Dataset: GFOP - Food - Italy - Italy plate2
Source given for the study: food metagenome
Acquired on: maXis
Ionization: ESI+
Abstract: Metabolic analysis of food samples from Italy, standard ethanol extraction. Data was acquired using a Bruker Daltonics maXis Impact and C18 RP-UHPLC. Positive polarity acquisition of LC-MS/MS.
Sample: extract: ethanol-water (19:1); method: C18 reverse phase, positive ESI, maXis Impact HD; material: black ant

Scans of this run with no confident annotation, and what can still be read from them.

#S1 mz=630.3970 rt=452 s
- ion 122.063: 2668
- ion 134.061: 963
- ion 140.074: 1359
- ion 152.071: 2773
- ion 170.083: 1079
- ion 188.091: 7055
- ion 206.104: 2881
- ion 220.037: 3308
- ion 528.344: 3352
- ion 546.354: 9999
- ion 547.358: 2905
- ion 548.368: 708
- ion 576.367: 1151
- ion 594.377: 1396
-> Neutral losses: 2 H2O to 594.377, 3 H2O to 576.367.

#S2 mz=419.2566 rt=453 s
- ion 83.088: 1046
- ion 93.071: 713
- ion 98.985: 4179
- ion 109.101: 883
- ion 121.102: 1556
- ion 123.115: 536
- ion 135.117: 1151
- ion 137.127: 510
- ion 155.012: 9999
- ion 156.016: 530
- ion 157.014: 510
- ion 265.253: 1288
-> Ion formula probably C21H40O6P+. Likely class: Glycerophospholipids. Confidence 0.76.
Peak formulas, by exact mass: 155.012 C3H8O5P+; 135.117 C10H15+; 121.102 C9H13+; 109.101 C8H13+; 98.985 H4O4P+; 93.071 C7H9+

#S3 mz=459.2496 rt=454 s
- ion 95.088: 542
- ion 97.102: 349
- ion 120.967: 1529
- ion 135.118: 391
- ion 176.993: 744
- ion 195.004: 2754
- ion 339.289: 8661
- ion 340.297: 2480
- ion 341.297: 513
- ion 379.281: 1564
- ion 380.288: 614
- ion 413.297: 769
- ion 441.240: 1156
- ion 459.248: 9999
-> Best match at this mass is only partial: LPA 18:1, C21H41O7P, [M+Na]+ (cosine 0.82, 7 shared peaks). Neutral losses: H2O to 441.240.

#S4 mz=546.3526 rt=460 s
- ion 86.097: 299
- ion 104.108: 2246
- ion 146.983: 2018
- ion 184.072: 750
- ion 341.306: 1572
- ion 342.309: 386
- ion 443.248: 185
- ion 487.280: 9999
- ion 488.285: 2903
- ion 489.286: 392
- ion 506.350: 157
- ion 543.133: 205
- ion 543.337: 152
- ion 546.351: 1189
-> Ion formula probably C26H54NNaO7P+. This scan alone may not settle the call.

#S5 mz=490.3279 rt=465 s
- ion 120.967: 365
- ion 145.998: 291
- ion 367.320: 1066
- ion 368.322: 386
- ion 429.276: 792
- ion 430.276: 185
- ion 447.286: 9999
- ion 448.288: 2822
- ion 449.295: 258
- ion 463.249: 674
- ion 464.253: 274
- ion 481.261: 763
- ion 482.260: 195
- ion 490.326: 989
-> Probably LPE O-18:0, C23H50NO6P, as [M+Na]+. This ion alone may not settle the call. Confidence 0.86.
Peak formulas, by exact mass: 490.326 precursor; 447.286 C21H45NaO6P+; 429.276 C21H43NaO5P+; 367.320 C21H44NaO3+

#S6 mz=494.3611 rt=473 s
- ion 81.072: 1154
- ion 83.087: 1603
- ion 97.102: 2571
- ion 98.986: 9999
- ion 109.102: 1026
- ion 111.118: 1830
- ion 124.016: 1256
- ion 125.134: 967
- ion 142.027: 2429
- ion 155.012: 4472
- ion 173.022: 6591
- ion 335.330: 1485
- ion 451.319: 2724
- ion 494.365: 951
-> Ion formula probably C25H53NO6P+. Confidence 0.80.
Peak formulas, by exact mass: 494.365 precursor; 173.022 C3H10O6P+; 155.012 C3H8O5P+; 142.027 C2H9NO4P+; 124.016 C2H7NO3P+; 111.118 C8H15+; 109.102 C8H13+; 98.986 H4O4P+; 97.102 C7H13+; 83.087 C6H11+

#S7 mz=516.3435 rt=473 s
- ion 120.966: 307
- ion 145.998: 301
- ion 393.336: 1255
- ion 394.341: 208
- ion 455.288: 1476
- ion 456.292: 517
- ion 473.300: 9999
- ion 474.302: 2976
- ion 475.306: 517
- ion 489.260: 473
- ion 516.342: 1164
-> Ion formula probably C25H52NNaO6P+. This ion alone may not settle the call.

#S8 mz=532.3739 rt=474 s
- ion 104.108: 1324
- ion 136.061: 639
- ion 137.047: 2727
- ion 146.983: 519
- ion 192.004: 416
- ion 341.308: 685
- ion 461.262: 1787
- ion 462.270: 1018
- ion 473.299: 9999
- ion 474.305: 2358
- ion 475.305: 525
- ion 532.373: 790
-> Composition C26H56NNaO6P+; not identified further. This ion alone may not settle the call.

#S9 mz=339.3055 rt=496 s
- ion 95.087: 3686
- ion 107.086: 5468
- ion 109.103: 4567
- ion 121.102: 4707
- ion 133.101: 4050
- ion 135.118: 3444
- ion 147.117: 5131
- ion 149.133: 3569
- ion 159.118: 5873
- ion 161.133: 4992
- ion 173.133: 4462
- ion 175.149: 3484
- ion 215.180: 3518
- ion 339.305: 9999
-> Formula candidates: C25H39+ (score 0.58, explains 74%). Under C25H39+: fragment formulas: 215.180 C16H23+, 175.149 C13H19+, 173.133 C13H17+, 161.133 C12H17+, 159.118 C12H15+, 149.133 C11H17+, 147.117 C11H15+, 135.118 C10H15+, 121.102 C9H13+, 107.086 C8H11+, 95.087 C7H11+.

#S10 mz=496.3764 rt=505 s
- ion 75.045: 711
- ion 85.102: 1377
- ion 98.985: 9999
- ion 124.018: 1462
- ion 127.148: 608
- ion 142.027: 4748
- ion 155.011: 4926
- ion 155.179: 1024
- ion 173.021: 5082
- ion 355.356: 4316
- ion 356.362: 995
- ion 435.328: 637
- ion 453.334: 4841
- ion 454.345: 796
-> Fragments with one fitting formula: 85.102 C6H13+, 75.045 C3H7O2+.

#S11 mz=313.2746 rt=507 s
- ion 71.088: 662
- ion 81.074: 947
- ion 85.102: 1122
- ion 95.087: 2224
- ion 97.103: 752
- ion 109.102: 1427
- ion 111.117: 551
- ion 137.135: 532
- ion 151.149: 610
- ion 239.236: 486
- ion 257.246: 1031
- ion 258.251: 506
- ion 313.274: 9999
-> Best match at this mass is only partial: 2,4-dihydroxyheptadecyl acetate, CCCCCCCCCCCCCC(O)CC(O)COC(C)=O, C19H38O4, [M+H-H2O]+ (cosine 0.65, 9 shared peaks). Formula candidates: C19H37O3+ (score 0.65, explains 41%). Under C19H37O3+: fragments: 151.149 C11H19+, 111.117 C8H15+, 109.102 C8H13+, 95.087 C7H11+, 85.102 C6H13+.

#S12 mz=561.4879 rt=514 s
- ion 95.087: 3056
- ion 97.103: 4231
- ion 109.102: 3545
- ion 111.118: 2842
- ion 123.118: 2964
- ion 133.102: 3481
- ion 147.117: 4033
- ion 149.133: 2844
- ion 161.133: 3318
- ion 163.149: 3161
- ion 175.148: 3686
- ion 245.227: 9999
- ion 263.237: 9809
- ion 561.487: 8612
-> Formula candidates: C34H66NaO4+ (score 0.09, explains 91%). Fragments with one fitting formula: 163.149 C12H19+, 161.133 C12H17+, 149.133 C11H17+, 147.117 C11H15+, 133.102 C10H13+, 123.118 C9H15+, 111.118 C8H15+, 109.102 C8H13+, 97.103 C7H13+, 95.087 C7H11+.

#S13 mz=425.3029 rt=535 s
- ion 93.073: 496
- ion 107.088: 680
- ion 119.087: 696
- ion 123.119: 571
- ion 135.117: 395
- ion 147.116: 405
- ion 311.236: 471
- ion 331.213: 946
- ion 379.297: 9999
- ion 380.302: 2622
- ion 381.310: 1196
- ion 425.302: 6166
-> Formula candidates: C23H41N2O5+ (score 0.41, explains 45%). Fragments with one fitting formula: 119.087 C9H11+.

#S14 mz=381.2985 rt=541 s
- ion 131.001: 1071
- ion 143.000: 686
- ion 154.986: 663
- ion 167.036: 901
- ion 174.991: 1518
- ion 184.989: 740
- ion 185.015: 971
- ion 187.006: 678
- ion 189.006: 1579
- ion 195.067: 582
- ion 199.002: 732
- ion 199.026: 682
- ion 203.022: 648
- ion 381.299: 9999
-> Ion formula probably C21H42NaO4+. This ion alone may not settle the call.

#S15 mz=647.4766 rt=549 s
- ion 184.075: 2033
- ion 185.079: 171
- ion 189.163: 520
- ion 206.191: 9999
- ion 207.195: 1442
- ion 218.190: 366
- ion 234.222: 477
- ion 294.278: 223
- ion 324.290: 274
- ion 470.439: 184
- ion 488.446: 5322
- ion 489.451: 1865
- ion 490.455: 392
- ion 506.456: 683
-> Ion formula probably C34H68N2O7P+. Likely class: Organic phosphoric acids and derivatives. Confidence 0.75.
Peak formulas, by exact mass: 234.222 C16H28N+; 206.191 C14H24N+; 184.075 C5H15NO4P+

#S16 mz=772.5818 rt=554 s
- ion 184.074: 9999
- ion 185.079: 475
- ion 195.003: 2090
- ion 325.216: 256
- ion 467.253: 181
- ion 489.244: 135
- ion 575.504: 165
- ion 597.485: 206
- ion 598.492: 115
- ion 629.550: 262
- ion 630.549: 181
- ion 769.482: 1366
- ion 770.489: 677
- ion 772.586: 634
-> Ion formula probably C43H83NO8P+.
Peak formulas, by exact mass: 184.074 C5H15NO4P+

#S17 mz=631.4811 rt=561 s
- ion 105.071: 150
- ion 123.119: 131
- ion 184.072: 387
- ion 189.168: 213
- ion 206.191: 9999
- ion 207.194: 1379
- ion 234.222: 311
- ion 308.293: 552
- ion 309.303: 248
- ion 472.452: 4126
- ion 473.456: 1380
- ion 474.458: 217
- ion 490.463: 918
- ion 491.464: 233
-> Probably PE-Cer 32:2;O2, C34H67N2O6P, as [M+H]+. Confidence 0.82.
Peak formulas, by exact mass: 490.463 C32H60NO2+; 206.191 C14H24N+

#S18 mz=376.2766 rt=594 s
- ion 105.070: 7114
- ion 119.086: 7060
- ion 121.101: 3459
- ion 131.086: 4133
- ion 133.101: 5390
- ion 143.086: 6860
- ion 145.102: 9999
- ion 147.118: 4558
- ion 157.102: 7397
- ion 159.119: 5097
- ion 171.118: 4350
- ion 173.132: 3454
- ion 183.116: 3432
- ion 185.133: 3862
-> Fragments with one fitting formula: 171.118 C13H15+, 159.119 C12H15+, 157.102 C12H13+, 147.118 C11H15+, 145.102 C11H13+, 143.086 C11H11+, 131.086 C10H11+, 119.086 C9H11+, 105.070 C8H9+.

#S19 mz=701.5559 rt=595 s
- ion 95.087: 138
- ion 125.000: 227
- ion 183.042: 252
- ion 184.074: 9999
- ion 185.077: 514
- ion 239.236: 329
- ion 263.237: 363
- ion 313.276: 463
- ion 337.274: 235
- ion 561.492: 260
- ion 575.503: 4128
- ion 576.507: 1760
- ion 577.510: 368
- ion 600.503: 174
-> Likely formula C39H77N2O6P ([M+H]+, ion C39H78N2O6P+). Likely class: Sphingolipids. Confidence 0.75.
Peak formulas, by exact mass: 313.276 C19H37O3+; 184.074 C5H15NO4P+

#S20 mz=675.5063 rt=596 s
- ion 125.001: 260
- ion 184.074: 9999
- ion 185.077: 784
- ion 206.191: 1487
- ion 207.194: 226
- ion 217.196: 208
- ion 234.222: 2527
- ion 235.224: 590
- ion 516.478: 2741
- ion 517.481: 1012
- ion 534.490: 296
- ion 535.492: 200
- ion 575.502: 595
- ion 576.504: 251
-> Tentatively the lipid SM 31:2;O3 (C36H71N2O7P, [M+H]+). Confidence 0.58.
Peak formulas, by exact mass: 184.074 C5H15NO4P+

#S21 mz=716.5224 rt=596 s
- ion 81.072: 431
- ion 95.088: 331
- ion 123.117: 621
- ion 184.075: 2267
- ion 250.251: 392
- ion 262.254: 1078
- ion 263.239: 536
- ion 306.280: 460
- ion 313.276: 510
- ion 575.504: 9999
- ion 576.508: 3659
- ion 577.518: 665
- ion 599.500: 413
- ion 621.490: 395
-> Composition C39H75NO8P+; not identified further.

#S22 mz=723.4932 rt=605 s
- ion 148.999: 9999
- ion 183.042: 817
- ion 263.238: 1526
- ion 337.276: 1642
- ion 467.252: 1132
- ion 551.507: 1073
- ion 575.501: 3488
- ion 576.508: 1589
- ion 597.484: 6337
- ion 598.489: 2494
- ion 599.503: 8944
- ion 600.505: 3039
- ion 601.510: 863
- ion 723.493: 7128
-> Formula candidates: C39H73NaO8P+ (score 0.23, explains 90%).

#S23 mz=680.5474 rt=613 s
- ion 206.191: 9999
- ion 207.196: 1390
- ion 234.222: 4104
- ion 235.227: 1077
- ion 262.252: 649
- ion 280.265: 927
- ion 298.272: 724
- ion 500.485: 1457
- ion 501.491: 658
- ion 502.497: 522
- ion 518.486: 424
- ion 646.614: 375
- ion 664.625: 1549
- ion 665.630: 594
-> Probably HexCer 34:2;O2, C40H75NO8, as [M+H-H2O]+. Confidence 0.80.
Peak formulas, by exact mass: 500.485 C34H62NO+; 280.265 C18H34NO+; 206.191 C14H24N+

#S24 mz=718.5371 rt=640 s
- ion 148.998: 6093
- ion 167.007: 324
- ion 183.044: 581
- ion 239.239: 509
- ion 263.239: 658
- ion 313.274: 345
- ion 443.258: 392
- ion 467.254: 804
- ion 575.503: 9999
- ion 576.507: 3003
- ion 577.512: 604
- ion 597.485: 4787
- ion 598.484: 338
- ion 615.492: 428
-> Composition C39H77NO8P+; not identified further.

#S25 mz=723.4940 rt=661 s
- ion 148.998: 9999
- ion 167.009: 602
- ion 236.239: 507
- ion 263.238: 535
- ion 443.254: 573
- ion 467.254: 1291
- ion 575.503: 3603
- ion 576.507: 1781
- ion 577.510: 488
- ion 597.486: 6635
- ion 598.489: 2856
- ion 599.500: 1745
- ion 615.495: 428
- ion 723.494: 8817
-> Tentatively CCCCCC=CCC=CCCCCCCCC(=O)OCC(COP(=O)(O)OCC)OC(=O)CCCCCCCCCCCCCCC or a related isomer (C39H73O8P, [M+Na]+). Likely class: Glycerophospholipids. Confidence 0.53.
Peak formulas, by exact mass: 723.494 precursor; 615.495 C37H69NaO3P+; 575.503 C35H68NaO4+; 263.238 C18H31O+; 167.009 C2H9NaO5P+; 148.998 C2H7NaO4P+
Possible structures for C39H73O8P [M+Na]+ (probability): 30% 1-palmitoyl-2-linoleoyl-glycero-3-phosphoethanol, CCCCCC=CCC=CCCCCCCCC(=O)OC(COC(=O)CCCCCCCCCCCCCCC)COP(=O)(O)OCC; 20% CCCCCC=CCC=CCCCCCCCC(=O)OCC(COP(=O)(O)OCC)OC(=O)CCCCCCCCCCCCCCC; 4% CCCCCC=CCC=CCCCCCCCC(=O)OC(COC(=O)C(C)CCCCCCCCCCCCC)COP(=O)(O)OCC; 46% other

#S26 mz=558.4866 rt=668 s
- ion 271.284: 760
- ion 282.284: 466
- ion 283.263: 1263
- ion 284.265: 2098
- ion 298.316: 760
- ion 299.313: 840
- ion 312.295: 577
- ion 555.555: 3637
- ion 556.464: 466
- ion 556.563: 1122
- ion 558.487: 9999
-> Ion formula probably C34H65NNaO3+. This ion alone may not settle the call.

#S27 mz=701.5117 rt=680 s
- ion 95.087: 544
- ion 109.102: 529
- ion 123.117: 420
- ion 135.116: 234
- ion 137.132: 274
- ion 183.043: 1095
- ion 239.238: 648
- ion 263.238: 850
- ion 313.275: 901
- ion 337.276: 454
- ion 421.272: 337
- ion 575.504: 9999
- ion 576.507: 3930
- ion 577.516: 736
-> Composition C39H74O8P+; not identified further.

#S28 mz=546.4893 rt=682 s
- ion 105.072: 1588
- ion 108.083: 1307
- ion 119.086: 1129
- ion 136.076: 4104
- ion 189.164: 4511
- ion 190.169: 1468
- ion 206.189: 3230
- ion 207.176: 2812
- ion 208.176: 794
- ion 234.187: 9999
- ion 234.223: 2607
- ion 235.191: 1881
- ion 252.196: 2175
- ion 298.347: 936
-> Likely CCCCCCCCCCCCCCCCCCCCCCCCCCC(=O)NCCc1ccc(O)c(O)c1 or a close isomer (C35H63NO3, [M+H]+). Likely class: Phenols. This scan alone may not settle the call. Confidence 0.76.
Peak formulas, by exact mass: 252.196 C15H26NO2+; 234.223 C16H28N+; 234.187 C15H24NO+; 207.176 C14H23O+; 136.076 C8H10NO+; 119.086 C9H11+
Possible structures for C35H63NO3 [M+H]+ (probability): 76% CCCCCCCCCCCCCCCCCCCCCCCCCCC(=O)NCCc1ccc(O)c(O)c1; 24% other

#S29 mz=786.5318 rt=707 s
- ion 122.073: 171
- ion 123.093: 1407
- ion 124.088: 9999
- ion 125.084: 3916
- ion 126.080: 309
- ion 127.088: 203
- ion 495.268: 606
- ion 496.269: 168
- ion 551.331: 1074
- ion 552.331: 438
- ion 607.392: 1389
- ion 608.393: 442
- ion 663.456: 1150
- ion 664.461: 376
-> Fragments with one fitting formula: 124.088 C6H10N3+, 123.093 C7H11N2+.

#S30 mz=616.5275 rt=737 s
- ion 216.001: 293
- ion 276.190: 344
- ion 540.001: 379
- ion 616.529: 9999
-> Ion formula probably C37H71NNaO4+. This ion alone may not settle the call.

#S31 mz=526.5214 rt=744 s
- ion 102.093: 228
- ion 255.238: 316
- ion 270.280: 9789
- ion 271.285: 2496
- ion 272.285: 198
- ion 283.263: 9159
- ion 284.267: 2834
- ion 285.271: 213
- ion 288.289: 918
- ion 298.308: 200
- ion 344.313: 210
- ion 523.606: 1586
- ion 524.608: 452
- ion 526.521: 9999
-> Ion formula probably C33H68NO3+. This spectrum alone may not be enough to confirm it.
